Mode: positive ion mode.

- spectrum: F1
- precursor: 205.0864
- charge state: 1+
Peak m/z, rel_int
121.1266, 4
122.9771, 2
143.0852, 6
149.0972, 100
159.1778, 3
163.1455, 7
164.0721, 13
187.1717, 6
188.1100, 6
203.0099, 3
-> Best ion formula, uncertain: C12H13O3+. RT = 32.1 min.
Possible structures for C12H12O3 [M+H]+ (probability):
- 4-ethyl-7-methoxycoumarin, CCc1cc(=O)oc2cc(OC)ccc12 17%
- O=Cc1oc2c(c1C1CC1)C(=O)CCC2 4%
- none of these 79%
Annotated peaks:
- 143.0852: C11H11+
- 149.0972: C10H13O+

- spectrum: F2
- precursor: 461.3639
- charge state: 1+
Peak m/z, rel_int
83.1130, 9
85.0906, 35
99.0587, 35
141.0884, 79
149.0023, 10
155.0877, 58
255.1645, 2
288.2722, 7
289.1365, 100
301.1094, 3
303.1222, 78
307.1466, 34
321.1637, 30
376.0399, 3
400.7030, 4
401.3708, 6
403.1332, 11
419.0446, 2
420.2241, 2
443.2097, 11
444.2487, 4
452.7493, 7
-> Best ion formula, uncertain: C29H49O4+. A better scan would help confirm this. Some main peaks are unassigned, so the spectrum may be mixed. RT = 32.4 min

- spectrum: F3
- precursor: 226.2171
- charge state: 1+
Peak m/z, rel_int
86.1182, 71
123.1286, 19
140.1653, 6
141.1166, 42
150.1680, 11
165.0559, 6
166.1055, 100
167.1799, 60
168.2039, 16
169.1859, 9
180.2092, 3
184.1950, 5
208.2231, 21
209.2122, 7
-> Best ion formula, uncertain: C14H28NO+. A better scan would help confirm this. RT = 32.9 min

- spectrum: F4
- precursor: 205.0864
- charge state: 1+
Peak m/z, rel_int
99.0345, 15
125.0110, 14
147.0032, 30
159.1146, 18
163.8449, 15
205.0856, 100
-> Best ion formula, uncertain: C12H13O3+. A better scan would help confirm this. RT = 32.3 min

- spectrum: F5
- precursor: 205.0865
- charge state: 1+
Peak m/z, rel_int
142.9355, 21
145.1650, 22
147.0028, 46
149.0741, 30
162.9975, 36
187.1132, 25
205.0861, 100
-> Ion formula C12H13O3+; adduct and structure open. A better scan would help confirm this. RT = 32.5 min

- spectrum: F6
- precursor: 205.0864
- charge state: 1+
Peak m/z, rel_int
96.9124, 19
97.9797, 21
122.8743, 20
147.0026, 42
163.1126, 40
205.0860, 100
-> Best ion formula, uncertain: C12H13O3+. A better scan would help confirm this. RT = 32.9 min

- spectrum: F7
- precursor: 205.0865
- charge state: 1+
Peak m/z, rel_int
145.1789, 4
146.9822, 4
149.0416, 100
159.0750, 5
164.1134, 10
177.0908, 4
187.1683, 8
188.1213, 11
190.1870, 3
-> Best ion formula, uncertain: C12H13O3+. A better scan would help confirm this. Some main peaks are unassigned, so the spectrum may be mixed. RT = 32.5 min

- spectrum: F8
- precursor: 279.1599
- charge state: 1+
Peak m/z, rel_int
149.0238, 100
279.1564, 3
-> Ion C16H23O4+, likely [M+H]+ of C16H22O4; structure open. Likely class: Benzene and substituted derivatives. RT = 32.5 min.
Possible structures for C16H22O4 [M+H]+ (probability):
- Dibutyl phthalate, CCCCOC(=O)c1ccccc1C(=O)OCCCC 27%
- Diisobutyl phthalate, CC(C)COC(=O)c1ccccc1C(=O)OCC(C)C 5%
- Octyl hydrogen phthalate, CCCCCCCCOC(=O)c1ccccc1C(=O)O 5%
- none of these 63%
Annotated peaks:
- 149.0238: C8H5O3+

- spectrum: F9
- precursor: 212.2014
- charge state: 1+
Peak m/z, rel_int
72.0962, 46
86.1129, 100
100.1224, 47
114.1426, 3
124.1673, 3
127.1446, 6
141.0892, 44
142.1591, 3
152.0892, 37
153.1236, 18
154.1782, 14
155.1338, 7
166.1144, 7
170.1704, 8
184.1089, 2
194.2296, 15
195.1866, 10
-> Best ion formula, uncertain: C13H26NO+. A better scan would help confirm this. Some main peaks are unassigned, so the spectrum may be mixed. RT = 32.2 min

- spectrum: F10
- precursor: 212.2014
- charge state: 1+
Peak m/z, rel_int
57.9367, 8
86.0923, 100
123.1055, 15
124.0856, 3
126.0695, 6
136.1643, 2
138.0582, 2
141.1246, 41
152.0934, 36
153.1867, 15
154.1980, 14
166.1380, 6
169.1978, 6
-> Best ion formula, uncertain: C13H26NO+. A better scan would help confirm this. Some main peaks are unassigned, so the spectrum may be mixed. RT = 32.6 min

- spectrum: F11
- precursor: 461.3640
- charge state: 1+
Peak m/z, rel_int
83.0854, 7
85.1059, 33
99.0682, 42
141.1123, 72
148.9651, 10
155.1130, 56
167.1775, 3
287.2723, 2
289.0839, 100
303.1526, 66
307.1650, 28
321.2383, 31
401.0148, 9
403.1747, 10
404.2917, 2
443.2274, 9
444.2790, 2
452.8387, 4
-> Best ion formula, uncertain: C29H49O4+. This ion alone may not settle the call. Some main peaks are unassigned, so the spectrum may be mixed. RT = 32.2 min

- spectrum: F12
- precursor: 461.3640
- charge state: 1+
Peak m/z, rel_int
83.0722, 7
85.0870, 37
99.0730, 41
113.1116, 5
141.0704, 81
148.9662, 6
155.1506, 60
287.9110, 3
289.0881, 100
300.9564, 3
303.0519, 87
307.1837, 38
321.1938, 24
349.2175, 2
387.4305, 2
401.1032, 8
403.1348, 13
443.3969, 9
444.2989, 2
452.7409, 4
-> Best ion formula, uncertain: C29H49O4+. A better scan would help confirm this. Some main peaks are unassigned, so the spectrum may be mixed. RT = 32.8 min

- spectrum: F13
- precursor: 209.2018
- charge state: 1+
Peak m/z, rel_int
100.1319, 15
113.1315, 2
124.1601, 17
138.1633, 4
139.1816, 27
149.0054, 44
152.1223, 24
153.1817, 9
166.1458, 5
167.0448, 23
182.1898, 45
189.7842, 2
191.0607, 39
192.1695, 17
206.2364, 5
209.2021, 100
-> Best ion formula, uncertain: C13H25N2+. A better scan would help confirm this. RT = 32.2 min

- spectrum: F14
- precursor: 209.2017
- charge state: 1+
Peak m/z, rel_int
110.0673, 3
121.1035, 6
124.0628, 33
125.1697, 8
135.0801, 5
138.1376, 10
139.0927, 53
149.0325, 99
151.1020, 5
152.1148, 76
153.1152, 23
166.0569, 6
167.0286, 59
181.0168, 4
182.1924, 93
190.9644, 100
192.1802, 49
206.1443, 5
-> Best ion formula, uncertain: C13H25N2+. A better scan would help confirm this. RT = 32.0 min

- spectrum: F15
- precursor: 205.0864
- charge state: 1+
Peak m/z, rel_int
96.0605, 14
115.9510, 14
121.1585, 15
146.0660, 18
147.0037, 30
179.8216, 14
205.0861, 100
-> Best ion formula, uncertain: C12H13O3+. A better scan would help confirm this. RT = 32.1 min

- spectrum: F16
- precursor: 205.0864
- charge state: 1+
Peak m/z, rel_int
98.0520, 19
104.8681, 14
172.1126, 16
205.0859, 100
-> Best ion formula, uncertain: C12H13O3+. RT = 32.7 min

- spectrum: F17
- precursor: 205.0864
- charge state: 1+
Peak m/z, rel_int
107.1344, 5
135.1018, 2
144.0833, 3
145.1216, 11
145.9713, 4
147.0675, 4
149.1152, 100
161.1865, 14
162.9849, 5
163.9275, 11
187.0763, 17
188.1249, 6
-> Best ion formula, uncertain: C12H13O3+. A better scan would help confirm this. Some main peaks are unassigned, so the spectrum may be mixed. RT = 32.7 min

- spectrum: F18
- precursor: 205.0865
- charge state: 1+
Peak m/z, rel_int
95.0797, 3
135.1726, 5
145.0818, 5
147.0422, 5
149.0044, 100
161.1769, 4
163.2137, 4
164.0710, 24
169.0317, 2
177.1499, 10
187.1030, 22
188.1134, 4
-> Ion formula C12H13O3+; adduct and structure open. A better scan would help confirm this. Some main peaks are unassigned, so the spectrum may be mixed. RT = 32.0 min

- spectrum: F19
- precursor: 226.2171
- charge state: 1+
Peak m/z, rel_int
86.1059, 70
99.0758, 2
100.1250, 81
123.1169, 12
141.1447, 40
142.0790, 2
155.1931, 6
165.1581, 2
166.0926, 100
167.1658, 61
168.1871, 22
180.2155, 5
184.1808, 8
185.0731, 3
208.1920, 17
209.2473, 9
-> Best ion formula, uncertain: C14H28NO+. RT = 32.5 min

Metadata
Organism: Homo sapiens
Instrument: LTQ Velos ETD
Method: LC-MS/MS lipidomics, positive mode
Clinical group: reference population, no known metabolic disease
Material: cerebrospinal fluid
Study: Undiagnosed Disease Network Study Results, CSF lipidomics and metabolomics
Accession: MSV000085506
